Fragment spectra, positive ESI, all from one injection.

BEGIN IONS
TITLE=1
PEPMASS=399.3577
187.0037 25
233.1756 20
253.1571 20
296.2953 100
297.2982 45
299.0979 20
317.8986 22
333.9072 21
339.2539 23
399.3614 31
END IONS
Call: Tentative composition C23H47N2O3+. Much of the strong signal is not assigned to this ion. Eluted at 6.0 min.

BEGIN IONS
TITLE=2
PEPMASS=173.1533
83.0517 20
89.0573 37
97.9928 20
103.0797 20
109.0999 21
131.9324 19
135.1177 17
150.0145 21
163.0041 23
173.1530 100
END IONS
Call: Tentative composition C10H21O2+. Eluted at 5.7 min.

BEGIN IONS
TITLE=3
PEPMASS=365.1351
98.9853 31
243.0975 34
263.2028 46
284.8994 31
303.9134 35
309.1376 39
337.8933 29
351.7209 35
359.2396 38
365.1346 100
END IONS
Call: Tentative composition C20H22NaO5+. Another ion of the same compound would help confirm this. Much of the strong signal is not assigned to this ion. Eluted at 6.4 min.

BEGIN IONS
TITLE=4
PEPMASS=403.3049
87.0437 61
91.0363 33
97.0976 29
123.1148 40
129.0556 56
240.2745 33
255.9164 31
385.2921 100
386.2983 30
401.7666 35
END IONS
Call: Tentative composition C22H43O6+. Much of the strong signal is not assigned to this ion. Eluted at 6.7 min.

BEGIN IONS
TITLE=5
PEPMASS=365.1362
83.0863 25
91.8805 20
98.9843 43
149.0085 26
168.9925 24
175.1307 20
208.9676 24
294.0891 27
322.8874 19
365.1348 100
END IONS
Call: Tentative composition C20H22NaO5+. Another ion of the same compound would help confirm this. Much of the strong signal is not assigned to this ion. Eluted at 6.4 min.

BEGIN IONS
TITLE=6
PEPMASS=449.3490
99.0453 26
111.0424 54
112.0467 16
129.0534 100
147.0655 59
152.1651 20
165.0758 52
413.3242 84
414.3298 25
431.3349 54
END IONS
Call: Tentative composition C24H49O7+. Confidence 0.54. Eluted at 7.3 min.
Assigned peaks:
- 99.0453: C5H7O2+
- 129.0534: C6H9O3+
- 147.0655: C6H11O4+
- 165.0758: C6H13O5+
- 413.3242: C24H45O5+ (2 H2O lost)
- 431.3349: C24H47O6+ (H2O lost)

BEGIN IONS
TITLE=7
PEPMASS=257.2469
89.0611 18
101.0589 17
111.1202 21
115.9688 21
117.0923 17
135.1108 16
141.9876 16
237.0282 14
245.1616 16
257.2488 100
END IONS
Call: Composition C16H33O2+; not identified further. A better scan would help confirm this. Much of the strong signal is not assigned to this ion. Eluted at 7.9 min.

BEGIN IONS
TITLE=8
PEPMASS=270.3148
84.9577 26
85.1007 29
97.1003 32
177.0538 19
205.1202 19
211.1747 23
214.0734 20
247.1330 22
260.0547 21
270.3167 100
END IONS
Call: Tentative composition C18H40N+. Much of the strong signal is not assigned to this ion. Eluted at 6.9 min.

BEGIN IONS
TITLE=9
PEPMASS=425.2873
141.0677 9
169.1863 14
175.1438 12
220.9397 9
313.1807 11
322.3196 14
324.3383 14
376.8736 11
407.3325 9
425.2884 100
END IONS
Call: Tentative composition C22H42NaO6+. Another ion of the same compound would help confirm this. Eluted at 6.9 min.

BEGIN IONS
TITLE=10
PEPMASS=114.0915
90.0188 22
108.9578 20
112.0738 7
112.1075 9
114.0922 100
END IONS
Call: Tentative composition C6H12NO+. Eluted at 6.3 min.

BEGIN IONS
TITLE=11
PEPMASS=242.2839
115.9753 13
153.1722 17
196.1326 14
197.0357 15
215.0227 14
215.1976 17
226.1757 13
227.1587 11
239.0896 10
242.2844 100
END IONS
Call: Tentative composition C16H36N+. Much of the strong signal is not assigned to this ion. Eluted at 6.2 min.

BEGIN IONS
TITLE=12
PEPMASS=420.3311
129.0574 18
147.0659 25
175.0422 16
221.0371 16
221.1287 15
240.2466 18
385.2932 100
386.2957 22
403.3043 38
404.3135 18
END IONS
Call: Tentatively Span 40, CCCCCCCCCCCCCCCC(=O)OCC(O)C1OCC(O)C1O or a related isomer (C22H42O6, [M+NH4]+). Eluted at 7.3 min.

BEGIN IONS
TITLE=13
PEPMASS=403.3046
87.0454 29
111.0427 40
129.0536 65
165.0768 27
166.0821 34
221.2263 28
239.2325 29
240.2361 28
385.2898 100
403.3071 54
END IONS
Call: Tentative composition C22H43O6+. Eluted at 6.6 min.

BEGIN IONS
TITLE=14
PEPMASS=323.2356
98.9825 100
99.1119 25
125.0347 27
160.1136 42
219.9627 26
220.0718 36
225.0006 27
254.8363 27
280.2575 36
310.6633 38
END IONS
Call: Tentative composition C16H36O4P+. Much of the strong signal is not assigned to this ion. Eluted at 6.9 min.

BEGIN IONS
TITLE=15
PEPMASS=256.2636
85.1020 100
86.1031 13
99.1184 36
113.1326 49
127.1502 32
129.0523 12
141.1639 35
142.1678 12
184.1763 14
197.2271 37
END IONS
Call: Tentative composition C16H34NO+. A better scan would help confirm this. Confidence 0.83. Eluted at 7.6 min.
Assigned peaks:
- 85.1020: C6H13+ (C10H21NO lost)
- 113.1326: C8H17+ (C8H17NO lost)
- 141.1639: C10H21+ (C6H13NO lost)
- 197.2271: C14H29+ (C2H5NO lost)

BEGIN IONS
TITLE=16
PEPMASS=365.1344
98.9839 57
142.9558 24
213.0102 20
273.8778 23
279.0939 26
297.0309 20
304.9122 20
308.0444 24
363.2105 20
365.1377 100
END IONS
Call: Tentative composition C20H22NaO5+. Another ion of the same compound would help confirm this. Much of the strong signal is not assigned to this ion. Eluted at 6.3 min.

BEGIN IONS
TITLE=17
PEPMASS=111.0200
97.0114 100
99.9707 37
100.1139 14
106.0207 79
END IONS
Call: Tentative composition C2H8O3P+. A better scan would help confirm this. Much of the strong signal is not assigned to this ion. Eluted at 8.0 min.

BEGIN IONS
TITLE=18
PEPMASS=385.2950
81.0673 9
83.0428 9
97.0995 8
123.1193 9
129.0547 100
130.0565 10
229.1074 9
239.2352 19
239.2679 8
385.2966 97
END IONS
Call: Tentative composition C22H41O5+. Confidence 0.71. Eluted at 7.1 min.
Possible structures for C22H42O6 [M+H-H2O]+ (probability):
- Span 40, CCCCCCCCCCCCCCCC(=O)OCC(O)C1OCC(O)C1O (0.10)
- other (0.90)
Assigned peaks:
- 129.0547: C6H9O3+
- 229.1074: C11H17O5+ (C11H24 lost)
- 239.2352: C16H31O+ (C6H10O4 lost)
- 385.2966: C22H41O5+ precursor

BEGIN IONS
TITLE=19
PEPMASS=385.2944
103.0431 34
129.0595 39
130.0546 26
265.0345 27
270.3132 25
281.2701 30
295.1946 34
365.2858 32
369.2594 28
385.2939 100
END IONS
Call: Tentative composition C22H41O5+. Another ion of the same compound would help confirm this. Much of the strong signal is not assigned to this ion. Eluted at 6.9 min.

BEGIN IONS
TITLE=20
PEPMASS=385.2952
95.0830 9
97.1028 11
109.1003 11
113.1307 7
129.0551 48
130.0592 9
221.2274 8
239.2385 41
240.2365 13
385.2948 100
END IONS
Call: Tentative composition C22H41O5+. Confidence 0.85. Eluted at 7.1 min.
Possible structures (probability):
- Span 40, CCCCCCCCCCCCCCCC(=O)OCC(O)C1OCC(O)C1O as [M+H-H2O]+ (0.08)
- 2,3,4,5,6-pentahydroxyhexyl hexadecanoate, CCCCCCCCCCCCCCCC(=O)OCC(O)C(O)C(O)C(O)CO as [M+H-2H2O]+ (0.04)
- other (0.88)
Assigned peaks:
- 109.1003: C8H13+
- 129.0551: C6H9O3+
- 221.2274: C16H29+ (C6H12O5 lost)
- 239.2385: C16H31O+ (C6H10O4 lost)
- 385.2948: C22H41O5+ precursor

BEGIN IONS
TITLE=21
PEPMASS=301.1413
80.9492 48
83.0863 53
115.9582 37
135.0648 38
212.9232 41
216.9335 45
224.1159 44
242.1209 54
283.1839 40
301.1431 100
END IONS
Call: Composition C16H22NaO4+; not identified further. Another ion of the same compound would help confirm this. Much of the strong signal is not assigned to this ion. Eluted at 6.6 min.

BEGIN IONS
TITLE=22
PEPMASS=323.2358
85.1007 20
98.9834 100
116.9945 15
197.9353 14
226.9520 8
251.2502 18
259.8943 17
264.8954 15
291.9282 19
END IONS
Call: Tentatively Bis(2-ethylhexyl) phosphate, CCCCC(CC)COP(=O)(O)OCC(CC)CCCC or a related isomer (C16H35O4P, [M+H]+). Class: Organic phosphoric acids and derivatives. Confidence 0.52. Eluted at 7.5 min.
Possible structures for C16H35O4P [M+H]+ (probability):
- Bis(2-ethylhexyl) phosphate, CCCCC(CC)COP(=O)(O)OCC(CC)CCCC (0.47)
- other (0.53)
Assigned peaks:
- 85.1007: C6H13+
- 98.9834: H4O4P+

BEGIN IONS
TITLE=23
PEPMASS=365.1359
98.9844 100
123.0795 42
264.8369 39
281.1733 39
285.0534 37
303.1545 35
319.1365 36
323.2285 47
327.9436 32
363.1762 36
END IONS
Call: Tentative composition C20H22NaO5+. Another ion of the same compound would help confirm this. Much of the strong signal is not assigned to this ion. Eluted at 6.3 min.

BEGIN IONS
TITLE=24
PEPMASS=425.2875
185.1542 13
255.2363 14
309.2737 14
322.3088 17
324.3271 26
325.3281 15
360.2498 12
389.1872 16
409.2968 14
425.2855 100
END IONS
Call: Composition C22H42NaO6+; not identified further. Another ion of the same compound would help confirm this. Eluted at 7.0 min.

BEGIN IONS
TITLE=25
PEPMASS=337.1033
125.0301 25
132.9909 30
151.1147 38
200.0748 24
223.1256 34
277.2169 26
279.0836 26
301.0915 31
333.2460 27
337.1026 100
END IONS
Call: Tentative composition C18H18NaO5+. Another ion of the same compound would help confirm this. Much of the strong signal is not assigned to this ion. Eluted at 5.7 min.

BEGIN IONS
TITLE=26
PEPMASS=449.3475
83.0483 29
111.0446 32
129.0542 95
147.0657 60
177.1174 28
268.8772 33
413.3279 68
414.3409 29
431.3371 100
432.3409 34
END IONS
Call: Tentative composition C24H49O7+. Much of the strong signal is not assigned to this ion. Eluted at 7.4 min.

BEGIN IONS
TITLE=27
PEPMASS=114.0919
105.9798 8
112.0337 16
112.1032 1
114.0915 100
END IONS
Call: Tentative composition C6H12NO+. A better scan would help confirm this. Eluted at 6.3 min.

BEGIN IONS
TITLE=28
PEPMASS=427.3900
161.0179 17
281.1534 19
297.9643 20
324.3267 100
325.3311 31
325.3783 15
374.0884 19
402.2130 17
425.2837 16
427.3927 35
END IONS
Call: Composition C25H51N2O3+; not identified further. A better scan would help confirm this. Eluted at 6.7 min.

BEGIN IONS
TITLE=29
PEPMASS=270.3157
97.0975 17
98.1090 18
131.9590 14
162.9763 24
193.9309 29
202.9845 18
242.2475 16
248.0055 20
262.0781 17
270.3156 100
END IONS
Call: Tentative composition C18H40N+. Much of the strong signal is not assigned to this ion. Eluted at 6.9 min.

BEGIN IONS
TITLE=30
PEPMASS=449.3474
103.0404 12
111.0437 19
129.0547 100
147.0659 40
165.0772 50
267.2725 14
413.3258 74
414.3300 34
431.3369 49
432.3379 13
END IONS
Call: Tentative composition C24H49O7+. Confidence 0.68. Eluted at 7.3 min.
Assigned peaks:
- 111.0437: C6H7O2+
- 129.0547: C6H9O3+
- 147.0659: C6H11O4+
- 413.3258: C24H45O5+ (2 H2O lost)
- 431.3369: C24H47O6+ (H2O lost)

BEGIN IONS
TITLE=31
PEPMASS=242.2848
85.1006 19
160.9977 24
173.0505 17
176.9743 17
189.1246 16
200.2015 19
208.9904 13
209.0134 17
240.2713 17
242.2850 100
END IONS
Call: Tentative composition C16H36N+. Eluted at 6.2 min.

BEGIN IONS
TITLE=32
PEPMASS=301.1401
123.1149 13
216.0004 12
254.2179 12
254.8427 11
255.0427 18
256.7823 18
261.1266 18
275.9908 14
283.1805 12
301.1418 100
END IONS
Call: Composition C16H22NaO4+; not identified further. Another ion of the same compound would help confirm this. Eluted at 6.5 min.

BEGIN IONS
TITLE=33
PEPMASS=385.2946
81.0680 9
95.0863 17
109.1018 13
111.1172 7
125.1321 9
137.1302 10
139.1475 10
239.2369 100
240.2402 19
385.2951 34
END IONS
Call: Tentative composition C22H41O5+. Confidence 0.71. Eluted at 7.9 min.
Possible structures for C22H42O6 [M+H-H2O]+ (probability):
- Span 40, CCCCCCCCCCCCCCCC(=O)OCC(O)C1OCC(O)C1O (0.18)
- [1-(2,3-dihydroxypropoxy)-1-oxopropan-2-yl] hexadecanoate, CCCCCCCCCCCCCCCC(=O)OC(C)C(=O)OCC(O)CO (0.03)
- other (0.79)
Assigned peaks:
- 95.0863: C7H11+
- 109.1018: C8H13+
- 111.1172: C8H15+
- 125.1321: C9H17+
- 139.1475: C10H19+
- 239.2369: C16H31O+ (C6H10O4 lost)
- 385.2951: C22H41O5+ precursor

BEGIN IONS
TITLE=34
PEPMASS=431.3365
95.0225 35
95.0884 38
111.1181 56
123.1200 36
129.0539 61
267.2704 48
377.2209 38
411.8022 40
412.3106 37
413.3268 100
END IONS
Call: Neutral losses: H2O to 413.3268. Tentative formulas, best first: C24H47O6+ 0.65; C25H43N4O2+ 0.12. The first would be C24H46O6 as [M+H]+. Assuming C24H47O6+: assigned ions: 413.3268 C24H45O5+, 267.2704 C18H35O+, 129.0539 C6H9O3+, 111.1181 C8H15+. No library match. Eluted at 7.3 min.

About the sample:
Species named by the depositors: Homo sapiens
Acquired on: maXis
Study design: Personal beauty products brought in by volunteers were analysed by LC-MS/MS to catalogue ingredients that later appear on skin. The products were sampled before the study (T0) and when volunteers returned to their normal routine (weeks 7-9). Each run is one product from one volunteer.
Method: UPLC-Q-TOF maXis positive mode
Material: personal beauty product
Project: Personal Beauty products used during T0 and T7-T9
